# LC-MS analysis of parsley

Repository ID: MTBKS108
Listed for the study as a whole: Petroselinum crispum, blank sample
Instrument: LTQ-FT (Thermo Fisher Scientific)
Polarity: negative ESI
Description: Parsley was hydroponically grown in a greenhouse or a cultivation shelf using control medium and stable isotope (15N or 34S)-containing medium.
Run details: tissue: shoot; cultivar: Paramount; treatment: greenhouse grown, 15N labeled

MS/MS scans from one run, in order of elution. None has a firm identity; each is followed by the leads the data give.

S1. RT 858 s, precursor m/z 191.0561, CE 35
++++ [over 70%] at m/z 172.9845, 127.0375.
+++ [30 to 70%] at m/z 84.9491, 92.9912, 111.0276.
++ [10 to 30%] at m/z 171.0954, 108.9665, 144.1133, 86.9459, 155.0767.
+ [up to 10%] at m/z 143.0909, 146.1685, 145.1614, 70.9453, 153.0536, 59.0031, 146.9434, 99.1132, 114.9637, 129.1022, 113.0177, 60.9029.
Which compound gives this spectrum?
Tentative composition C7H11O6-. Some main peaks are unassigned, so the spectrum may be mixed. The spectrum may be mixed.

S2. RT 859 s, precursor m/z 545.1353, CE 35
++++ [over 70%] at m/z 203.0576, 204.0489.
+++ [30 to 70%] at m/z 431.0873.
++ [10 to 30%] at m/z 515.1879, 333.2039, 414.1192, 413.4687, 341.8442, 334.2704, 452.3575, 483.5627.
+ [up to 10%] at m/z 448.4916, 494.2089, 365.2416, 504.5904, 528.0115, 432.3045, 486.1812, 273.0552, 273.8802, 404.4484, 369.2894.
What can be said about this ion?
Tentative composition C19H29O18-. Some main peaks are unassigned, so the spectrum may be mixed.

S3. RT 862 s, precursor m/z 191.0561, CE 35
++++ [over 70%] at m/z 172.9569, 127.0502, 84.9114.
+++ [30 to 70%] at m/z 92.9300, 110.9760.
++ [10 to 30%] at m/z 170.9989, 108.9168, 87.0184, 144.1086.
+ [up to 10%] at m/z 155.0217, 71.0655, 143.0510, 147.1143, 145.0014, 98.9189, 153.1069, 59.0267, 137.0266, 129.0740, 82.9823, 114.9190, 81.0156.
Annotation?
Tentative composition C7H11O6-. Some main peaks are unassigned, so the spectrum may be mixed. The spectrum may be mixed.

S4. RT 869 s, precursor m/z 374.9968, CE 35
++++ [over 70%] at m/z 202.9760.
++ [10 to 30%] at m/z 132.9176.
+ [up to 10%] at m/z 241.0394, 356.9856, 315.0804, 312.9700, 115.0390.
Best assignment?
Reads as inorganic or metal-containing ion. Estimated probability 0.65.

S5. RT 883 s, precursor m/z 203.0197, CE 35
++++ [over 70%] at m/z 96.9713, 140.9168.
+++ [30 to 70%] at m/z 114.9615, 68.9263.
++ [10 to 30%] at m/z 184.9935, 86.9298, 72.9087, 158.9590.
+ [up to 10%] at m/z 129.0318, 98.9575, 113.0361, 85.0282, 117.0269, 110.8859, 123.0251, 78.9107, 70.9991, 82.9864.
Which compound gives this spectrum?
Reads as inorganic or metal-containing ion. Estimated probability 0.65.

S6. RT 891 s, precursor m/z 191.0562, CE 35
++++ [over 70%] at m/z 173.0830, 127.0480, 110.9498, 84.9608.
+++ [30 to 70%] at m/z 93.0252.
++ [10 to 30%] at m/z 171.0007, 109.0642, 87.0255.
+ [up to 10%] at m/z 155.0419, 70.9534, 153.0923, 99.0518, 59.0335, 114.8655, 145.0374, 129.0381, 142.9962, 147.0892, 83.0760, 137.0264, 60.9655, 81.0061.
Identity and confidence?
Tentative composition C7H11O6-. A better scan would help confirm this. Some main peaks are unassigned, so the spectrum may be mixed. The spectrum may be mixed.

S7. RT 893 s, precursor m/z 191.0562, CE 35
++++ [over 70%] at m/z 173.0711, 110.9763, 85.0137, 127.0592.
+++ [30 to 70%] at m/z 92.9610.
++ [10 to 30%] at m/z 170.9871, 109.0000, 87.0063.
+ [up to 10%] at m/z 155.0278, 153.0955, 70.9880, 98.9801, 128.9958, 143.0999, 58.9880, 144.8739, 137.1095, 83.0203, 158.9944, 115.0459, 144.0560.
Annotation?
Tentative composition C7H11O6-. A better scan would help confirm this. Some main peaks are unassigned, so the spectrum may be mixed.

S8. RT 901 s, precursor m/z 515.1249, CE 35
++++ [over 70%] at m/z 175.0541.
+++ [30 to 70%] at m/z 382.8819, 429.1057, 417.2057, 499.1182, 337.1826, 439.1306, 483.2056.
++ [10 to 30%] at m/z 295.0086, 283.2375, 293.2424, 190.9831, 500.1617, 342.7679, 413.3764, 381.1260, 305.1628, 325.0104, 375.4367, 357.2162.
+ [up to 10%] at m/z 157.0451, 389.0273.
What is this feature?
Tentative composition C18H27O17-. This ion alone may not settle the call. Some main peaks are unassigned, so the spectrum may be mixed.

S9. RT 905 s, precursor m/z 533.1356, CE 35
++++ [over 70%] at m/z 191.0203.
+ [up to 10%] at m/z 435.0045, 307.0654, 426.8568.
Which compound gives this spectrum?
Tentative composition C18H29O18-. Estimated probability 0.76.
Peaks: 191.0203 = C6H7O7-

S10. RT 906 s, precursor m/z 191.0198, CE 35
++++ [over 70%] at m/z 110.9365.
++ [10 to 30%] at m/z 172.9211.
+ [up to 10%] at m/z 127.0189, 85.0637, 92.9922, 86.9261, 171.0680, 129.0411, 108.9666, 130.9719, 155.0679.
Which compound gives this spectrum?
Reads as inorganic or metal-containing ion. Estimated probability 0.80. The spectrum may be mixed.

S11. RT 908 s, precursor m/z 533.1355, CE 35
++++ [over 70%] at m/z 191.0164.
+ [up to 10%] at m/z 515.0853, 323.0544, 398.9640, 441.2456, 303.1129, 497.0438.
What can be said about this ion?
Tentative composition C18H29O18-. A better scan would help confirm this. Some main peaks are unassigned, so the spectrum may be mixed.

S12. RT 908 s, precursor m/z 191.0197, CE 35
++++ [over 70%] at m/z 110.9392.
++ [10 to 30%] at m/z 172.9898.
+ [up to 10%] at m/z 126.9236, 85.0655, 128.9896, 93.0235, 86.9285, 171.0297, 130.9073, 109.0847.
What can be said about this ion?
Reads as inorganic or metal-containing ion. Estimated probability 0.80. The spectrum may be mixed.

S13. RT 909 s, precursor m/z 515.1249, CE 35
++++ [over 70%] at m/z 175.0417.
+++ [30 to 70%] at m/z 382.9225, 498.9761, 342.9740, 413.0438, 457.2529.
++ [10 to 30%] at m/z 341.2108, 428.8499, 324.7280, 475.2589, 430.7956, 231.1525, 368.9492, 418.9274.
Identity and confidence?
Tentative composition C18H27O17-. This ion alone may not settle the call. Some main peaks are unassigned, so the spectrum may be mixed.

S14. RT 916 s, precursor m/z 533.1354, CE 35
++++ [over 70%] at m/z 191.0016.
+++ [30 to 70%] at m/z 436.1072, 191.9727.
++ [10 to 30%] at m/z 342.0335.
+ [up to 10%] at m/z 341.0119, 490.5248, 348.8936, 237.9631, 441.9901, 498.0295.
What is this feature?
Tentative composition C18H29O18-. A better scan would help confirm this. Some main peaks are unassigned, so the spectrum may be mixed.

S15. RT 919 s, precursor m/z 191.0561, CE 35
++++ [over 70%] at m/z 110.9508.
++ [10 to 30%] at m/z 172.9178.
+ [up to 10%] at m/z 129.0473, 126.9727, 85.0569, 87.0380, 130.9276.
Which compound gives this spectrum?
Tentative composition C7H11O6-. Some main peaks are unassigned, so the spectrum may be mixed. The spectrum may be mixed.

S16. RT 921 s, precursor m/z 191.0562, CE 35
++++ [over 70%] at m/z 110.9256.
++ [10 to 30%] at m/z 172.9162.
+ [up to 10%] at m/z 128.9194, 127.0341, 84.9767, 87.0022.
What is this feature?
Tentative composition C7H11O6-. A better scan would help confirm this. Some main peaks are unassigned, so the spectrum may be mixed. The spectrum may be mixed.

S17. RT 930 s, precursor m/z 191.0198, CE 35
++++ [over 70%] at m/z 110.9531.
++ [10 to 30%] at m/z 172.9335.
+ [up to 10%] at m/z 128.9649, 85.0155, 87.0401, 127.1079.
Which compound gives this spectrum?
Reads as inorganic or metal-containing ion. Estimated probability 0.80. The spectrum may be mixed.

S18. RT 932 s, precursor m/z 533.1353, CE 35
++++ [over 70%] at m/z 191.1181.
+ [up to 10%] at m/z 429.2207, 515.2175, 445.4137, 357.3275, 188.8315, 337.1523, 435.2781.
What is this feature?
Candidate ion formulas, none certain: C31H21N2O7- (score 0.20, explains 53%). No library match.

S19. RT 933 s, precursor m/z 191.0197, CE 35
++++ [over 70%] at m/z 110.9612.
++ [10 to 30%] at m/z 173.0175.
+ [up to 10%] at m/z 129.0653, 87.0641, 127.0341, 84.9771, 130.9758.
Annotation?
Tentative composition C6H7O7-. Some main peaks are unassigned, so the spectrum may be mixed. The spectrum may be mixed.

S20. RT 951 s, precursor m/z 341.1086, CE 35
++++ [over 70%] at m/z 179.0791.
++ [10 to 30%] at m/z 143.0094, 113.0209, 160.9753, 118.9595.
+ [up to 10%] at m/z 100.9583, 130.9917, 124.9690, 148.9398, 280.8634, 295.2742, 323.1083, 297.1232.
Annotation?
Tentative composition C12H21O11-. A better scan would help confirm this. Some main peaks are unassigned, so the spectrum may be mixed.

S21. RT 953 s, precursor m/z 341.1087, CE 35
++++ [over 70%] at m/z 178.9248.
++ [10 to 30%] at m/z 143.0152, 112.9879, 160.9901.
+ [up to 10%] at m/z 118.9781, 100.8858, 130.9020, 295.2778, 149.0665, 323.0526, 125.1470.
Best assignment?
Tentative composition C12H21O11-. A better scan would help confirm this. Some main peaks are unassigned, so the spectrum may be mixed.

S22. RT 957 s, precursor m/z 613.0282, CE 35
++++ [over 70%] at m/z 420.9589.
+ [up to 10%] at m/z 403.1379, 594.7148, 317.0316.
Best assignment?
Reads as inorganic or metal-containing ion. Estimated probability 0.65.
